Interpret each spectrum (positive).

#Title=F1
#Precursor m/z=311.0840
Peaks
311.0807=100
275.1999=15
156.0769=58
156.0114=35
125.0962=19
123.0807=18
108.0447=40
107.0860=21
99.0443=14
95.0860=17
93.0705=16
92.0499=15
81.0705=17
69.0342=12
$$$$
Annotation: [M+H]+ of C12H14N4O4S; a weak lead is Sulfadimethoxine, COc1cc(NS(=O)(=O)c2ccc(N)cc2)nc(OC)n1 or something close to it. Confidence 0.66. RT = 235 s.
Ranked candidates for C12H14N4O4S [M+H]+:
Sulfadimethoxine, COc1cc(NS(=O)(=O)c2ccc(N)cc2)nc(OC)n1 44%
Sulfadoxine, COc1ncnc(NS(=O)(=O)c2ccc(N)cc2)c1OC 9%
something else 47%

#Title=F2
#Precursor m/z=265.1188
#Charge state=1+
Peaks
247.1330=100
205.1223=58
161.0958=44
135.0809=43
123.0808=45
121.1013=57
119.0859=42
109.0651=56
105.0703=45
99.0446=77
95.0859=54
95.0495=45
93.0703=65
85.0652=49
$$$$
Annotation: Composition C13H17N2O4+; not identified further. Class: Carboxylic acids and derivatives. This scan alone may not settle the call. Confidence 0.98. RT = 236 s

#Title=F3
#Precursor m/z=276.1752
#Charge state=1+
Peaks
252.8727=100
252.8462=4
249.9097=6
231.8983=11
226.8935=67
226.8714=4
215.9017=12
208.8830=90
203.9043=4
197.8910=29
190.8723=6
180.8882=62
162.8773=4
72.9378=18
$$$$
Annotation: Tentative composition C20H22N+. Some main peaks are unassigned, so the spectrum may be mixed. RT = 237 s

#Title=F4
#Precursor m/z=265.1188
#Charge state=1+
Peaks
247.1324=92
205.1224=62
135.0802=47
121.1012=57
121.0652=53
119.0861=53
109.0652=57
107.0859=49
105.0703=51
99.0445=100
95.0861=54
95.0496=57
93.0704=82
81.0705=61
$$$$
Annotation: Likely Phenylacetylglutamine, NC(=O)CCC(NC(=O)Cc1ccccc1)C(=O)O (C13H16N2O4, [M+H]+). Class: Carboxylic acids and derivatives. This scan alone may not settle the call. Confidence 0.75. RT = 237 s.
Ranked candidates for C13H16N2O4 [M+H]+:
Phenylacetylglutamine, NC(=O)CCC(NC(=O)Cc1ccccc1)C(=O)O 75%
something else 25%

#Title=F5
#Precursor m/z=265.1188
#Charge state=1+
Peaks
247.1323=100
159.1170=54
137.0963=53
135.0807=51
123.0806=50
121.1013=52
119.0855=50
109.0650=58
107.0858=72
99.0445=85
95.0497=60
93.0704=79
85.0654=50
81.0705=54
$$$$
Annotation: Composition C13H17N2O4+; not identified further. This scan alone may not settle the call. Confidence 0.98. RT = 237 s

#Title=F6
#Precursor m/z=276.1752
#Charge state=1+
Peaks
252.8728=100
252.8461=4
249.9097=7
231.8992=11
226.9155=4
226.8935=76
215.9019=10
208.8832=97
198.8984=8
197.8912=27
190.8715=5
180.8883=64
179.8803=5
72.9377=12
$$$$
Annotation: Tentative composition C20H22N+. Some main peaks are unassigned, so the spectrum may be mixed. RT = 238 s

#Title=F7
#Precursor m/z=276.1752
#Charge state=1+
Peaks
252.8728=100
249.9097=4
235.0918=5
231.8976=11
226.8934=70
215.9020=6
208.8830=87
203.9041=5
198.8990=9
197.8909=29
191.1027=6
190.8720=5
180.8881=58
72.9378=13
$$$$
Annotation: Tentative composition C20H22N+. Some main peaks are unassigned, so the spectrum may be mixed. RT = 237 s

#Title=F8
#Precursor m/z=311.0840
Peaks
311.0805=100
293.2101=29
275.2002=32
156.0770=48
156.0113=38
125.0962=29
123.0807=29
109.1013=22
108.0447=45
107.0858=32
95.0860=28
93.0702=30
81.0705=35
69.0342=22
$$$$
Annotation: Likely Sulfadimethoxine, COc1cc(NS(=O)(=O)c2ccc(N)cc2)nc(OC)n1 or a close isomer (C12H14N4O4S, [M+H]+). This scan alone may not settle the call. Confidence 0.87. RT = 237 s.
Ranked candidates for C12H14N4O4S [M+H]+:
Sulfadimethoxine, COc1cc(NS(=O)(=O)c2ccc(N)cc2)nc(OC)n1 39%
Sulfadoxine, COc1ncnc(NS(=O)(=O)c2ccc(N)cc2)c1OC 8%
sulphamoprine, COc1cc(OC)nc(NS(=O)(=O)c2ccc(N)cc2)n1 6%
something else 47%

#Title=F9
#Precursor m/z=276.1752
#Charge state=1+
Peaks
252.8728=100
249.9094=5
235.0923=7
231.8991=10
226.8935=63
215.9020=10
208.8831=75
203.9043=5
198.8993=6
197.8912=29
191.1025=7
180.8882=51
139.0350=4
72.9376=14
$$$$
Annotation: Tentative composition C20H22N+. Some main peaks are unassigned, so the spectrum may be mixed. RT = 235 s

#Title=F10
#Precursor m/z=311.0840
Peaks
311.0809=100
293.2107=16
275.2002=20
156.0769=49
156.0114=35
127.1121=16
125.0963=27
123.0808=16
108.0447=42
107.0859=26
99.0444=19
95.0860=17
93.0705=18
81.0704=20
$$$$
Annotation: Likely Sulfadimethoxine, COc1cc(NS(=O)(=O)c2ccc(N)cc2)nc(OC)n1 or a close isomer (C12H14N4O4S, [M+H]+). This scan alone may not settle the call. Confidence 0.88. RT = 236 s.
Ranked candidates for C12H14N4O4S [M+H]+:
Sulfadimethoxine, COc1cc(NS(=O)(=O)c2ccc(N)cc2)nc(OC)n1 39%
Sulfadoxine, COc1ncnc(NS(=O)(=O)c2ccc(N)cc2)c1OC 8%
sulphamoprine, COc1cc(OC)nc(NS(=O)(=O)c2ccc(N)cc2)n1 6%
something else 47%

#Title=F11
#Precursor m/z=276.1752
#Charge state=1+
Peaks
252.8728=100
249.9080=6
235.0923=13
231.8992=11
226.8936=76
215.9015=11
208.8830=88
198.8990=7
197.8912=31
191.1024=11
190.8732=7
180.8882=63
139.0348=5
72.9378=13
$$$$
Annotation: Tentative composition C20H22N+. Some main peaks are unassigned, so the spectrum may be mixed. RT = 235 s

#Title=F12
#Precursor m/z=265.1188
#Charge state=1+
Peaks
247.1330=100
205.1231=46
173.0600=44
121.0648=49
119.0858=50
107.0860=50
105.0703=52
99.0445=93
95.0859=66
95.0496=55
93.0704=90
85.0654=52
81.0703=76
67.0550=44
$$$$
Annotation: Composition C13H17N2O4+; not identified further. This scan alone may not settle the call. Confidence 0.98. RT = 238 s

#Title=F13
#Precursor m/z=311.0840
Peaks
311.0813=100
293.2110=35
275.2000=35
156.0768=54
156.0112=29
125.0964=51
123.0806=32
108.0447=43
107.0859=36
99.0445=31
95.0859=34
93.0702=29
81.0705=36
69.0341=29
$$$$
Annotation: Likely Sulfadimethoxine, COc1cc(NS(=O)(=O)c2ccc(N)cc2)nc(OC)n1 or a close isomer (C12H14N4O4S, [M+H]+). This scan alone may not settle the call. Confidence 0.86. RT = 237 s.
Ranked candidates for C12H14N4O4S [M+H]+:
Sulfadimethoxine, COc1cc(NS(=O)(=O)c2ccc(N)cc2)nc(OC)n1 39%
Sulfadoxine, COc1ncnc(NS(=O)(=O)c2ccc(N)cc2)c1OC 8%
sulphamoprine, COc1cc(OC)nc(NS(=O)(=O)c2ccc(N)cc2)n1 6%
something else 47%

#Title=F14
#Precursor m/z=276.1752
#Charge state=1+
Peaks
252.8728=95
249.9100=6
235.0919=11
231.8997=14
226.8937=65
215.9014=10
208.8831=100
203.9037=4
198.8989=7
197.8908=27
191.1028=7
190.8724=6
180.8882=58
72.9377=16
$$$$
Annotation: Tentative composition C20H22N+. Some main peaks are unassigned, so the spectrum may be mixed. RT = 236 s

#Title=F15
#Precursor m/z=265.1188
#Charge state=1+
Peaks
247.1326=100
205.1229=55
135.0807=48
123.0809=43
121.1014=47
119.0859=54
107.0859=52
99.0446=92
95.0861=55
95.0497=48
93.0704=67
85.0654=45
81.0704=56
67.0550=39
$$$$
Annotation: Composition C13H17N2O4+; not identified further. Class: Carboxylic acids and derivatives. This scan alone may not settle the call. Confidence 0.98. RT = 235 s

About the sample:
Instrument: Q Exactive Plus
Sample: run type: pooled QC
Title: Swabbing Project Massive Documents data
